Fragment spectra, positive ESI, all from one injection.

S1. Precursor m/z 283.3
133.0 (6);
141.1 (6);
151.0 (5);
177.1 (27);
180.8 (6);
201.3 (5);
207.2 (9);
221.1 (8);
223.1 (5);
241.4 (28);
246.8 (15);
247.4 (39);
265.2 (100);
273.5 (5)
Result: Tentative composition C18H35O2+. This spectrum alone may not be enough to confirm it. It comes off at 51.2 min. CE 35.

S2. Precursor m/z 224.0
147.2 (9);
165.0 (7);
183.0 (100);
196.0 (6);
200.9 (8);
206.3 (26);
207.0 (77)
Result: Reads as inorganic or metal-containing ion. This scan alone may not settle the call. Estimated probability 0.78. The spectrum may be mixed. It comes off at 51.8 min. CE 35.

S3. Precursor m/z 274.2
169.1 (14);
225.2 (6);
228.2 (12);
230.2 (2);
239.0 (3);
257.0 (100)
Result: Tentative composition C13H24NO5+. This spectrum alone may not be enough to confirm it. The spectrum may be mixed. It comes off at 52.1 min. CE 35.

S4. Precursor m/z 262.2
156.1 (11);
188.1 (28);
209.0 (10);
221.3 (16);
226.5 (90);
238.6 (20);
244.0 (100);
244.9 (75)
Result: Tentative composition C12H24NO5+. This spectrum alone may not be enough to confirm it. It comes off at 52.5 min. CE 35.

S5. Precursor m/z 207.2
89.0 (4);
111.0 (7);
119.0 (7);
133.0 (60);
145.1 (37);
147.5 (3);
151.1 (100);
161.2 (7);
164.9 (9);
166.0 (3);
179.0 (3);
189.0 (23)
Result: Tentative composition C10H23O4+. This spectrum alone may not be enough to confirm it. It comes off at 52.8 min. CE 35.

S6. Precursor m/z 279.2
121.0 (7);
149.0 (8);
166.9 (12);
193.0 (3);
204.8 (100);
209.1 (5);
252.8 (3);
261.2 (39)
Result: Tentative composition C16H23O4+. This spectrum alone may not be enough to confirm it. It comes off at 52.8 min. CE 35.

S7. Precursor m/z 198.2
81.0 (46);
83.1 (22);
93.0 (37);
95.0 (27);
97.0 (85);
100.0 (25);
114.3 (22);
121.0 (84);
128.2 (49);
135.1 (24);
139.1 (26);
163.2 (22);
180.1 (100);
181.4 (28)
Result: Tentative composition C12H24NO+. This spectrum alone may not be enough to confirm it. It comes off at 53.1 min. CE 35.

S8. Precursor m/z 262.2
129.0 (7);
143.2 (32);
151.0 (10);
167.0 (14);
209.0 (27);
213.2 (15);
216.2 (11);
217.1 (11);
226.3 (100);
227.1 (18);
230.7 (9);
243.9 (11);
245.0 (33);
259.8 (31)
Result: Tentative composition C12H24NO5+. This spectrum alone may not be enough to confirm it. It comes off at 53.2 min. CE 35.

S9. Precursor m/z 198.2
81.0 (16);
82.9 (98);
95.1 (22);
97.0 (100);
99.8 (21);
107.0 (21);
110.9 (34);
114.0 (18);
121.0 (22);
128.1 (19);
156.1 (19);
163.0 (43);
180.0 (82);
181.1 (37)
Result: Tentative composition C12H24NO+. This spectrum alone may not be enough to confirm it. It comes off at 53.5 min. CE 35.

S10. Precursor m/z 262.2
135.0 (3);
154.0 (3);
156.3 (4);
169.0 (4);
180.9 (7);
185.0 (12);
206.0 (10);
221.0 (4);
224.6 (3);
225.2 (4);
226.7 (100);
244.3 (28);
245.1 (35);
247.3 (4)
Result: Tentative composition C12H24NO5+. This spectrum alone may not be enough to confirm it. It comes off at 53.7 min. CE 35.

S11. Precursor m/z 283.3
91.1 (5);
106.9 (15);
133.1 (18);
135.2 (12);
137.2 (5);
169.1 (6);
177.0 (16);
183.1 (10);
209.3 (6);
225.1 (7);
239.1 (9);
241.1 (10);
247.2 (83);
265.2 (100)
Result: Tentative composition C18H35O2+. This spectrum alone may not be enough to confirm it. It comes off at 54.4 min. CE 35.

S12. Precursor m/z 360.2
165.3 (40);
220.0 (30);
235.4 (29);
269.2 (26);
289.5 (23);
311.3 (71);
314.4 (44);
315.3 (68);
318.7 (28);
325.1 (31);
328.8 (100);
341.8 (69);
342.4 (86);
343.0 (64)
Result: Tentative composition C18H34NO6+. This spectrum alone may not be enough to confirm it. The spectrum may be mixed. It comes off at 54.4 min. CE 35.

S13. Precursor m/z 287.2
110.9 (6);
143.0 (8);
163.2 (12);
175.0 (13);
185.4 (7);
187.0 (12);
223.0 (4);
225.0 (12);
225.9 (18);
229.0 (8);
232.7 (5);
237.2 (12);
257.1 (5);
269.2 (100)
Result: Tentative composition C16H31O4+. This spectrum alone may not be enough to confirm it. It comes off at 54.7 min. CE 35.

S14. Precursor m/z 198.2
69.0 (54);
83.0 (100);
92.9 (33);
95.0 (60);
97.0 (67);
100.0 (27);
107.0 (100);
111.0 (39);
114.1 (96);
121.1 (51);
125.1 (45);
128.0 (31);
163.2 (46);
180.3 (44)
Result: Tentative composition C12H24NO+. This spectrum alone may not be enough to confirm it. It comes off at 54.8 min. CE 35.

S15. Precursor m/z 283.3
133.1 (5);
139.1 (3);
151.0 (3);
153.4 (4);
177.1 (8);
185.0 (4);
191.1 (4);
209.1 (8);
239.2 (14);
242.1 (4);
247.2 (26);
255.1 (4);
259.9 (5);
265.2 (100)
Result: Tentative composition C18H35O2+. This spectrum alone may not be enough to confirm it. It comes off at 54.9 min. CE 35.

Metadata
Acquired on: LTQ-FT (Thermo Fisher Scientific)
Run details: blank injection
Title: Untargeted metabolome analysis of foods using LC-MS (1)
